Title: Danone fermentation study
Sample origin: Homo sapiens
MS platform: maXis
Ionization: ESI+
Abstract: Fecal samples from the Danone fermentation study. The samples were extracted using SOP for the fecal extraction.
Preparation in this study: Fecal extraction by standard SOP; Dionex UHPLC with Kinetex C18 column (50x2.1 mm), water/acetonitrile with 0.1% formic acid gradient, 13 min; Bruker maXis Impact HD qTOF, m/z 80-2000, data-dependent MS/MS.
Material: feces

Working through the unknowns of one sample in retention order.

{"title": "F1", "parent_mz": 567.2198, "retention_time_s": 373, "peakList": [[87.043, 2, "C4H7O2+"], [89.059, 4, "C4H9O2+"], [121.064, 2, "C8H9O+"], [133.085, 4, "C6H13O3+"], [144.076, 1], [166.088, 2], [177.111, 3, "C8H17O4+"], [188.100, 2], [232.130, 1], [233.078, 1, "C11H14NaO4+"], [247.208, 2], [265.162, 1], [291.231, 2, "C19H31O2+"], [347.110, 11, "C16H20NaO7+"], [348.117, 1, "C16H21NaO7+•"], [363.176, 1], [407.210, 1], [445.186, 6, "C24H29O8+ (C5H7NaO2 lost)"], [446.188, 3], [451.232, 1], [496.803, 2], [499.285, 1], [559.869, 2], [560.373, 2], [562.354, 4], [562.854, 1], [564.680, 1], [567.221, 100, "C29H36NaO10+ precursor"]]}
Interpretation: [M+Na]+ of C29H36O10; best candidate, uncertain: 10-Deacetylbaccatin III, CC(=O)OC12COC1CC(O)C1(C)C(=O)C(O)C3=C(C)C(O)CC(O)(C(OC(=O)c4ccccc4)C21)C3(C)C. Estimated probability 0.52.
Ranked candidates for C29H36O10 [M+Na]+: 10-Deacetylbaccatin III, CC(=O)OC12COC1CC(O)C1(C)C(=O)C(O)C3=C(C)C(O)CC(O)(C(OC(=O)c4ccccc4)C21)C3(C)C, p=0.52; C=C(C)C12OC3(C)OC1C1C(O)C(C)(O)C(O)C4(O)C(O)C(C)=CC4C1(O3)C(C)C2OC(=O)c1ccccc1, p=0.05; none of these, p=0.43

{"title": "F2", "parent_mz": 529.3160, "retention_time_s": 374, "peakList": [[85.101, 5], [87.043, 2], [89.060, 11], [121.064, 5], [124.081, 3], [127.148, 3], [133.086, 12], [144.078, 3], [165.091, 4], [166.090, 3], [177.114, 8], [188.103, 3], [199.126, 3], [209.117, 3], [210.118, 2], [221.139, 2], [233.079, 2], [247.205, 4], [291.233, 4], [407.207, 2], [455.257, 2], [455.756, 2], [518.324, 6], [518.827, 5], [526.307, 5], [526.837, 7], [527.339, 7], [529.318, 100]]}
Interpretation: Ion formula probably C31H45O7+. A better scan would help confirm this.

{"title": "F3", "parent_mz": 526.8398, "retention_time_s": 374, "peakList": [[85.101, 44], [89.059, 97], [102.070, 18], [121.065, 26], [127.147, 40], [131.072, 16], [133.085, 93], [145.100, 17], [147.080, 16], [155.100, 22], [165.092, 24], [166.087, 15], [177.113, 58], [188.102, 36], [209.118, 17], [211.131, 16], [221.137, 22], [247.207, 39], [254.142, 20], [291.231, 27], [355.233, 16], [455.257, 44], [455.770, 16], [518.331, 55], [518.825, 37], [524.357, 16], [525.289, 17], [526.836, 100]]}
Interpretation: Small ions: 147.080 C10H11O+, 89.059 C4H9O2+, 85.101 C6H13+. Commonly read as 89.059 (polyethylene glycol unit), though other structures fit.

{"title": "F4", "parent_mz": 433.3311, "retention_time_s": 375, "peakList": [[121.100, 2], [133.100, 3, "C10H13+"], [145.103, 4], [147.117, 7, "C11H15+"], [159.117, 3, "C12H15+"], [161.131, 6], [173.132, 6, "C13H17+"], [255.210, 45, "C19H27+ (C8H18O4 lost)"], [256.214, 9], [271.210, 3], [273.221, 58, "C19H29O+ (C8H16O3 lost)"], [274.225, 11], [357.276, 6], [415.320, 43, "C27H43O3+ (H2O lost)"], [416.324, 11], [417.330, 4], [431.222, 2], [431.250, 2], [431.286, 3], [431.322, 5], [433.332, 100, "C27H45O4+ precursor"]]}
Interpretation: Composition C27H45O4+; not identified further. A better scan would help confirm this. Estimated probability 0.97.
Ranked candidates for C27H44O4 [M+H]+: CC1COC(C2(O)OC3CC4C5CCC6CC(O)CCC6(C)C5CCC4(C)C3C2C)C1, p=0.13; CC1COC2(OC3CC4C5CCC6CC(O)CCC6(C)C5CCC4(C)C3C2C)C1CO, p=0.10; Barbourgenin, CC1C2C(CC3C4CCC5CC(O)CCC5(C)C4CCC32C)OC12CCC(CO)CO2, p=0.04; CC1COC2(OC3CC4C5CCC6CC(O)CCC6(C)C5CCC4(C)C3C2C)C(O)C1, p=0.04; none of these, p=0.69

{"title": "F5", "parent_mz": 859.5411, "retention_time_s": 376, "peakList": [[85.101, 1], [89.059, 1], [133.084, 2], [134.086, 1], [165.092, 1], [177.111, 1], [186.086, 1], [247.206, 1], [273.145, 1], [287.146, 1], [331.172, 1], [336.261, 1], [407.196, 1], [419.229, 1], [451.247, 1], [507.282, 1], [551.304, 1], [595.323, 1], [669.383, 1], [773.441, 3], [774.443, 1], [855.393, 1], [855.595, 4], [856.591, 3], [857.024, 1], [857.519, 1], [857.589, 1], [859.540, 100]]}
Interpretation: Ion formula probably C43H80NaO15+.

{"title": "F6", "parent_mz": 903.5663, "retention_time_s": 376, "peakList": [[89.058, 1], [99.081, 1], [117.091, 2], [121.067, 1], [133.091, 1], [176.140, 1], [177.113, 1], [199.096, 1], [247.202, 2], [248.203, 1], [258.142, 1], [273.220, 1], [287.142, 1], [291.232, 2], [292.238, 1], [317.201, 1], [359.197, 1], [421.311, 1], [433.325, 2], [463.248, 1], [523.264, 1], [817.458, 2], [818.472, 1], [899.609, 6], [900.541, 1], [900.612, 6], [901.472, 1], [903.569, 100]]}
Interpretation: Ion formula probably C45H84NaO16+. Another ion of the same compound would help confirm this.

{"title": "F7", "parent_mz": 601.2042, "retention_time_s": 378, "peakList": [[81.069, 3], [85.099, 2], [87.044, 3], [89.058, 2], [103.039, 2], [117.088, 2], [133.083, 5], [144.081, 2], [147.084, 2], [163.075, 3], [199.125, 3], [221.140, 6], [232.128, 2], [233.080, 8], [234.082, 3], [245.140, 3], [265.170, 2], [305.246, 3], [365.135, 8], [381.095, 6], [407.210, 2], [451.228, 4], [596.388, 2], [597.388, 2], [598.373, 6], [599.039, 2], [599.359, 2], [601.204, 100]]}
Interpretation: Ion formula probably C32H34NaO10+. A better scan would help confirm this.

{"title": "F8", "parent_mz": 634.4548, "retention_time_s": 379, "peakList": [[85.099, 7], [87.044, 7, "C4H7O2+"], [89.059, 23, "C4H9O2+"], [121.063, 8], [131.068, 4], [133.085, 18, "C6H13O3+"], [147.079, 7], [175.095, 5], [177.114, 14, "C11H15NO+•"], [184.068, 4], [191.104, 6], [209.116, 4], [210.115, 4], [219.128, 4], [232.129, 3], [247.204, 20, "C17H27O+"], [291.231, 18, "C19H31O2+"], [292.233, 4], [337.103, 67], [338.108, 17], [339.113, 4], [553.299, 5], [617.426, 26, "C33H61O10+ (NH3 lost)"], [618.424, 8], [631.343, 4], [631.442, 4], [632.417, 6], [634.450, 100, "C33H64NO10+ precursor"]]}
Interpretation: Ion formula probably C33H64NO10+. A better scan would help confirm this. Estimated probability 0.84.

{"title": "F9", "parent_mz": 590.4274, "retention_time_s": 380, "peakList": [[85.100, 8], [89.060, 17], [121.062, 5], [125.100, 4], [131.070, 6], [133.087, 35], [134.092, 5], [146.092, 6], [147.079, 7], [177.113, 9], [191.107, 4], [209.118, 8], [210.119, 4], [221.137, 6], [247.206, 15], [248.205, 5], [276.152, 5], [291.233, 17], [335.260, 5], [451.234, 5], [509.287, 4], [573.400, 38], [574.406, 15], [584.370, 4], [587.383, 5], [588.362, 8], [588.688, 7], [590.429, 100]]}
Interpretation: Precursor loses NH3 to 573.400. Small ions: 146.092 C5H12N3O2+, 131.070 C6H11O3+, 89.060 C4H9O2+. Commonly read as 89.060 (polyethylene glycol unit), though other structures fit.

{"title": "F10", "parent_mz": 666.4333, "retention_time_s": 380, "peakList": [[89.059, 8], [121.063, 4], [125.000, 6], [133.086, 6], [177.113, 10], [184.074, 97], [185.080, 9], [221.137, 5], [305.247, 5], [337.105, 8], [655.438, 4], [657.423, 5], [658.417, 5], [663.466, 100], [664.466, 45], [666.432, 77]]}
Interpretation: Composition C33H65NO10P+; not identified further. A better scan would help confirm this.

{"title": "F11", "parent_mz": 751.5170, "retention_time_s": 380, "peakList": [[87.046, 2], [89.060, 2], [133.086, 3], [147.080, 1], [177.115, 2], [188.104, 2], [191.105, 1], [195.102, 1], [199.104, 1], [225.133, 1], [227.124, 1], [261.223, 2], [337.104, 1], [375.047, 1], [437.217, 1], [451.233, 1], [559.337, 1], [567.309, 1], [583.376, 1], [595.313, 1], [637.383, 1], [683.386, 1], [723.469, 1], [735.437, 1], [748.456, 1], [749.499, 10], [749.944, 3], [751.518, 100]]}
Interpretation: Ion formula probably C37H76NaO13+. Another ion of the same compound would help confirm this.

{"title": "F12", "parent_mz": 323.2555, "retention_time_s": 382, "peakList": [[81.068, 3], [83.083, 4], [95.085, 5, "C7H11+"], [97.103, 5], [111.080, 3, "C7H11O+"], [111.117, 4, "C8H15+"], [121.101, 7, "C9H13+"], [125.097, 3], [135.118, 7], [149.133, 5, "C11H17+ (C7H19NaO3 lost)"], [153.127, 3, "C10H17O+ (C8H19NaO2 lost)"], [157.122, 4, "C9H17O2+ (C9H19NaO lost)"], [167.144, 6, "C11H19O+ (C7H17NaO2 lost)"], [177.164, 5, "C13H21+ (C5H15NaO3 lost)"], [181.159, 5, "C12H21O+ (C6H15NaO2 lost)"], [185.154, 4, "C11H21O2+ (C7H15NaO lost)"], [191.180, 3], [195.172, 4, "C11H24NaO+ (C7H12O2 lost)"], [205.195, 3, "C15H25+ (C3H11NaO3 lost)"], [247.241, 11, "C18H31+ (H5NaO3 lost)"], [265.213, 3, "C15H30NaO2+ (C3H6O lost)"], [265.254, 18], [266.261, 4], [283.262, 41, "C18H35O2+ (HNaO lost)"], [284.266, 5], [321.209, 3], [321.234, 3], [323.255, 100, "C18H36NaO3+ precursor"]]}
Interpretation: Ion formula probably C18H36NaO3+. Estimated probability 0.85.

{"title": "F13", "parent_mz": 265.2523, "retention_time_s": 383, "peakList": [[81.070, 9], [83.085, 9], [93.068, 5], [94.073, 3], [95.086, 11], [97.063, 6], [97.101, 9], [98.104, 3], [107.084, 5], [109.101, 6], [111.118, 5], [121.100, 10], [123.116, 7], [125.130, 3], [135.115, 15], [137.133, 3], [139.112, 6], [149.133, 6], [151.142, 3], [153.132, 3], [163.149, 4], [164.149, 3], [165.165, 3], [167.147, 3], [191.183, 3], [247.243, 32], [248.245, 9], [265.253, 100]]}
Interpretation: Composition C18H33O+; not identified further. A better scan would help confirm this.

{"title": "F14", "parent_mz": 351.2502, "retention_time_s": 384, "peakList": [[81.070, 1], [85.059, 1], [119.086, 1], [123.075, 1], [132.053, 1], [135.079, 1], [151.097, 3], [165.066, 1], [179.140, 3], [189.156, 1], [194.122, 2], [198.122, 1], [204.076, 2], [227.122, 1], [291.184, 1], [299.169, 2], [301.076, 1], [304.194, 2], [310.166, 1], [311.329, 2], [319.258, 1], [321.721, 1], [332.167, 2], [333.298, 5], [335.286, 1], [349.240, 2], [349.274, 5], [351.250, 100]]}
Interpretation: Composition C19H36NaO4+; not identified further. Another ion of the same compound would help confirm this.

{"title": "F15", "parent_mz": 431.3146, "retention_time_s": 384, "peakList": [[85.064, 4, "C5H9O+"], [85.103, 5], [89.059, 22], [113.058, 7], [121.099, 4], [133.087, 17], [155.100, 5], [157.101, 4, "C12H13+"], [161.132, 8, "C12H17+"], [177.112, 18], [187.149, 6], [188.105, 6], [253.196, 20], [254.199, 4], [271.205, 83, "C19H27O+ (C8H16O3 lost)"], [272.208, 14], [329.197, 5], [355.263, 8, "C24H35O2+ (C3H8O2 lost)"], [393.356, 8], [411.361, 4], [413.306, 50], [414.309, 15], [415.317, 4], [428.778, 6], [429.270, 13], [429.314, 11], [429.808, 4], [431.314, 100, "C27H43O4+ precursor"]]}
Interpretation: Ion formula probably C27H43O4+. A better scan would help confirm this. Estimated probability 0.73.

{"title": "F16", "parent_mz": 311.2580, "retention_time_s": 384, "peakList": [[81.071, 85, "C6H9+"], [82.074, 6], [83.083, 18], [93.071, 17, "C7H9+"], [95.086, 100, "C7H11+"], [96.089, 10], [97.099, 35], [109.101, 58, "C8H13+"], [111.117, 8, "C8H15+"], [121.100, 77, "C9H13+ (C10H22O3 lost)"], [122.095, 6], [123.115, 40], [135.116, 35, "C10H15+ (C9H20O3 lost)"], [137.130, 26], [149.057, 7], [149.132, 14, "C11H17+ (C8H18O3 lost)"], [151.146, 15], [169.155, 9], [177.163, 6, "C13H21+ (C6H14O3 lost)"], [179.182, 8], [205.198, 7], [233.226, 57, "C17H29+ (C2H6O3 lost)"], [251.198, 5], [251.235, 25], [252.240, 7], [292.266, 9], [309.230, 7], [311.258, 39, "C19H35O3+ precursor"]]}
Interpretation: Composition C19H35O3+; not identified further. A better scan would help confirm this. Estimated probability 0.96.

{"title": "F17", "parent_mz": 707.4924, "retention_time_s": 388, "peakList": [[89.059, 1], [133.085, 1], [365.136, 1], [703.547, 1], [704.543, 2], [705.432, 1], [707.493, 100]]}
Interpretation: Ion formula probably C35H72NaO12+. Another ion of the same compound would help confirm this.

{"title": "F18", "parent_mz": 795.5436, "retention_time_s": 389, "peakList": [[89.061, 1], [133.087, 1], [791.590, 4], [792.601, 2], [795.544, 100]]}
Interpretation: Ion formula probably C39H80NaO14+. Another ion of the same compound would help confirm this.

{"title": "F19", "parent_mz": 299.2580, "retention_time_s": 394, "peakList": [[81.071, 14], [83.085, 7, "C6H11+"], [95.085, 7, "C7H11+"], [97.101, 13, "C7H13+"], [107.086, 10, "C8H11+ (C10H24O3 lost)"], [109.101, 6, "C8H13+ (C10H22O3 lost)"], [111.117, 11, "C8H15+ (C10H20O3 lost)"], [121.099, 4], [123.116, 5, "C9H15+ (C9H20O3 lost)"], [125.133, 5, "C9H17+ (C9H18O3 lost)"], [127.113, 4], [135.114, 6], [141.128, 32, "C9H17O+ (C9H18O2 lost)"], [143.111, 4], [147.112, 3], [149.131, 6], [161.132, 4, "C12H17+ (C6H18O3 lost)"], [163.144, 4], [165.127, 6], [169.156, 3], [179.177, 4], [221.228, 3], [245.226, 11, "C18H29+ (3 H2O lost)"], [253.254, 23], [254.260, 9], [263.236, 18, "C18H31O+ (2 H2O lost)"], [281.248, 10, "C18H33O2+ (H2O lost)"], [299.258, 100, "C18H35O3+ precursor"]]}
Interpretation: Likely formula C18H34O3 ([M+H]+, ion C18H35O3+). Estimated probability 0.87.
Ranked candidates for C18H34O3 [M+H]+: 10-Oxooctadecanoic acid, CCCCCCCCC(=O)CCCCCCCCC(=O)O, p=0.26; FA 18:1+1O, CCCCCCCCC1OC1CCCCCCCC(=O)O, p=0.05; none of these, p=0.69
